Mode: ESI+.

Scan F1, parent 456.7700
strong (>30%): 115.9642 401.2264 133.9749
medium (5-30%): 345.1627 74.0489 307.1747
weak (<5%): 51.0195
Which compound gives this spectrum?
Reads as inorganic or metal-containing ion. Retention 8.4 min.

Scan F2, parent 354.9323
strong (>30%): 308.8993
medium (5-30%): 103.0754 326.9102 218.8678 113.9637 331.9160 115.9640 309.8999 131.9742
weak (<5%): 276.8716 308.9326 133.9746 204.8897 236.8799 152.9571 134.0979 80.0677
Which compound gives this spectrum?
Reads as inorganic or metal-containing ion. Retention 8.4 min.

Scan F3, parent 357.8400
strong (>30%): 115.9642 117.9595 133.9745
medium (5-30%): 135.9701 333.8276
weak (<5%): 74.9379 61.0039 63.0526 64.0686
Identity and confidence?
Reads as inorganic or metal-containing ion. Retention 8.4 min.

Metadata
Sample origin: Homo sapiens
Instrument: Q Exactive
Preparation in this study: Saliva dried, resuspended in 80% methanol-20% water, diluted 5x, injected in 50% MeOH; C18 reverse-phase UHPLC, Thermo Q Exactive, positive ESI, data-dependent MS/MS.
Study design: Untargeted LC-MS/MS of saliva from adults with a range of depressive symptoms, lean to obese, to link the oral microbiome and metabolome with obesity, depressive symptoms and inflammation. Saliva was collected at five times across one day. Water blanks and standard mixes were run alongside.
Material: saliva
Extract: 80% methanol
Time: 10:00 h
Project: SEED - Saliva Dataset
Tags: saliva, human, SEED
